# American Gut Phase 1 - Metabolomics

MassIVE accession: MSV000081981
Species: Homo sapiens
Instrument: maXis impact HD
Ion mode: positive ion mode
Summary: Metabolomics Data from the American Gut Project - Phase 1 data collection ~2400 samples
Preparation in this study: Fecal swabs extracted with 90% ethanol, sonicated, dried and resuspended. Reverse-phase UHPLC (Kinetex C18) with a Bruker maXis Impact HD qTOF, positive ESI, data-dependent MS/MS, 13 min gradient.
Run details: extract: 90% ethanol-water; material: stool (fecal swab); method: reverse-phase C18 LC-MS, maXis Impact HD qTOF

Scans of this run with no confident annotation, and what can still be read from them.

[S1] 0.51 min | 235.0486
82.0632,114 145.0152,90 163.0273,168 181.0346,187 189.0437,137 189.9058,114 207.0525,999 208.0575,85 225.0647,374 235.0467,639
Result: Reads as metal adduct ion.

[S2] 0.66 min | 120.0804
93.0687,12(C7H9+ loss of HCN) 95.0506,18 96.0543,9 96.9980,18 103.0534,130(C8H7+ loss of NH3) 104.0561,8 105.0465,12 120.0804,999(precursor)
Result: Ion formula probably C8H10N+.

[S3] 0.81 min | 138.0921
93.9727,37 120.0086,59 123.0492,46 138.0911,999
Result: Ion formula probably C8H12NO+. This scan alone may not settle the call.

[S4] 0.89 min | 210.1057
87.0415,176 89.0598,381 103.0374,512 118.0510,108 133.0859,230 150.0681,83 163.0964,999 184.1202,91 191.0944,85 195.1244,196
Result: No annotation.

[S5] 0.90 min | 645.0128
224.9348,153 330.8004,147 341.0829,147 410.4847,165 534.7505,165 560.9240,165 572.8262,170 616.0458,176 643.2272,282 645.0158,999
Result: Reads as inorganic or metal-containing ion.

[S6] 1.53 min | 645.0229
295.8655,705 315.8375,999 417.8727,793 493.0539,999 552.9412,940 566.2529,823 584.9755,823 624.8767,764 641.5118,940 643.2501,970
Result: Reads as inorganic or metal-containing ion.

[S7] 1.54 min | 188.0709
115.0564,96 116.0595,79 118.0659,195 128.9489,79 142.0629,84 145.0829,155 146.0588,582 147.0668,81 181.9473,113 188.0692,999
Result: Ion formula C11H10NO2+; adduct and structure open.

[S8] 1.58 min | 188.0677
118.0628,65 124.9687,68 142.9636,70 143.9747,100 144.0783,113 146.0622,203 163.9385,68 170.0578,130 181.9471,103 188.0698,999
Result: Precursor loses H2O to 170.0578, CO2 to 144.0783.

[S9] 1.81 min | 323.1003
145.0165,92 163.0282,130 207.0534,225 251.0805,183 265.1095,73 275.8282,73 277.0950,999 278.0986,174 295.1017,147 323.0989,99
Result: Reads as metal adduct ion.

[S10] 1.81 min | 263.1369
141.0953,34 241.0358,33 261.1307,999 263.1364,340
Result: Ion formula probably C12H20N2NaO3+. This ion alone may not settle the call.

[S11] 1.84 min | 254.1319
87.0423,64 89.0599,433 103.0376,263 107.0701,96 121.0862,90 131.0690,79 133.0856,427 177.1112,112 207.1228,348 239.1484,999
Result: Not annotated.

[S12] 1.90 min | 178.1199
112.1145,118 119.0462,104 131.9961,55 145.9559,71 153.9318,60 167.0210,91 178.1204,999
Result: Ion formula probably C9H17NNaO+. This ion alone may not settle the call.

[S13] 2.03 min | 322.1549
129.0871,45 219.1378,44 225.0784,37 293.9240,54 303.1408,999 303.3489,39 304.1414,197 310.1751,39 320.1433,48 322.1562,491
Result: Ion formula probably C19H20N3O2+.

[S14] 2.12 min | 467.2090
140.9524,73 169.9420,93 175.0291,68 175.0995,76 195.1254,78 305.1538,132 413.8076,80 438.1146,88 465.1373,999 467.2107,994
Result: Ion formula probably C18H36NaO12+. This scan alone may not settle the call.

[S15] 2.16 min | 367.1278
163.0333,46 207.0560,90 233.0692,38 251.0797,56 277.0964,135(C14H14FN2O3+ loss of C4H4F2) 321.1218,999(C17H16F3N2O+ loss of CH2O2) 322.1224,101 323.1234,36 365.1844,45
Result: Ion C18H18F3N2O3+, likely [M+H]+ of C18H17F3N2O3; structure open. This scan alone may not settle the call.
Structure candidates for C18H17F3N2O3 [M+H]+, most likely first: Ridogrel, O=C(O)CCCCON=C(c1cccnc1)c1cccc(C(F)(F)F)c1: 0.25 | other: 0.75

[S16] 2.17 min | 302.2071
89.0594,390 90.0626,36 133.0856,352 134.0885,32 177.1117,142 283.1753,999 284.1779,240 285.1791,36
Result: Probably not a sample metabolite as such: magnesium adduct ion, MgC16H31O2Na+.

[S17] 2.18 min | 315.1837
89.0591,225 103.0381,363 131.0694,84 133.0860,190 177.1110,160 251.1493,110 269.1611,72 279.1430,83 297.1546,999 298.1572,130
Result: Probably not a sample metabolite as such: magnesium adduct ion, MgC15H31O3S+.

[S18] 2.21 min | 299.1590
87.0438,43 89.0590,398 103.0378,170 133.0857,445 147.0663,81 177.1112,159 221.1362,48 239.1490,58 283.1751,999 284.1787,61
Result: Fragments with one fitting formula: 103.0378 C4H7O3+, 89.0590 C4H9O2+. Commonly read as 89.0590 (polyethylene glycol unit), though other structures fit.

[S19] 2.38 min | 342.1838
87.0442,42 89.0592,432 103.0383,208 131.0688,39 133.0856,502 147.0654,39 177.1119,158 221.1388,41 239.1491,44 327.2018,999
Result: Probably not a sample metabolite as such: magnesium adduct ion, MgC18H28N3S+.

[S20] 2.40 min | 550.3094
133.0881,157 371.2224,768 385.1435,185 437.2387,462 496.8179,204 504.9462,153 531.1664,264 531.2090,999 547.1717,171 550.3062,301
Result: Ion formula probably C22H48NO14+. This scan alone may not settle the call. Much of the strong signal is not assigned to this ion.

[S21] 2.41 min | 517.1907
99.9866,70 164.9148,72 360.6853,77 406.2061,72 419.1223,70(C14H27O12S+ loss of C4H11NaO) 419.1682,67 437.1771,119 437.2348,999(C18H38NaO10+ loss of SO3) 438.2409,284 459.1940,95
Result: Ion formula probably C18H38NaO13S+. This ion alone may not settle the call.

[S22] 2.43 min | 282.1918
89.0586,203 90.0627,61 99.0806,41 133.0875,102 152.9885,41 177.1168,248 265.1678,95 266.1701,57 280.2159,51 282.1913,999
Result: Ion formula probably C12H28NO6+. This scan alone may not settle the call.

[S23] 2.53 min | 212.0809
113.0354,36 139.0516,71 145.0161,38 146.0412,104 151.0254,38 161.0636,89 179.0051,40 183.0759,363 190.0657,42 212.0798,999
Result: No confident match or formula.

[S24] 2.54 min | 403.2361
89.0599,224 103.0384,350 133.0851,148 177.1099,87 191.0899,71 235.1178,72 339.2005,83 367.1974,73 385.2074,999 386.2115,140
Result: Probably not a sample metabolite as such: magnesium adduct ion, MgC14H36N4O6Na+.

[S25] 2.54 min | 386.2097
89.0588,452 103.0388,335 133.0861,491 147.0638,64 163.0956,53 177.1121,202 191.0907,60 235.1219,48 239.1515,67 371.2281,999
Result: Probably not a sample metabolite as such: magnesium adduct ion, MgC13H34N2O9+.

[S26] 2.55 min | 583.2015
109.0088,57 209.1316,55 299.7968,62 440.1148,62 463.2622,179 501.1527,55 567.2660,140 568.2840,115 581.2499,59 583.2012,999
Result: Unassigned.

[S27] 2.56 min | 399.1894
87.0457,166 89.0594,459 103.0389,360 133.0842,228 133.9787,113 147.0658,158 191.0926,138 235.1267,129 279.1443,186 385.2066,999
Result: Fragments with one fitting formula: 103.0389 C4H7O3+, 89.0594 C4H9O2+. Commonly read as 89.0594 (polyethylene glycol unit), though other structures fit.

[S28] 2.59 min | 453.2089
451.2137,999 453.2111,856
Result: Ion formula C18H38KO10+; adduct and structure open. This ion alone may not settle the call.

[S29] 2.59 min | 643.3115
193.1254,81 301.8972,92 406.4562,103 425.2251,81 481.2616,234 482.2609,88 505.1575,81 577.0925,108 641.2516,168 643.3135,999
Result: Ion formula probably C26H52NaO16+. This scan alone may not settle the call.

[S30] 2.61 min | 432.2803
89.0591,226(C4H9O2+ (*CCOCCO)) 133.0854,282 177.1116,158 221.1382,56(C10H21O5+ (*CCOCCOCCOCCOCCO)) 371.2279,30 415.2538,999(C18H39O10+ loss of NH3) 416.2571,189 417.2594,35 432.2806,384(precursor)
Result: Likely Nonaethylene glycol, OCCOCCOCCOCCOCCOCCOCCOCCOCCO (C18H38O10, [M+NH4]+).
Structure candidates for C18H38O10 [M+NH4]+, most likely first: Nonaethylene glycol, OCCOCCOCCOCCOCCOCCOCCOCCOCCO: 0.87 | other: 0.13
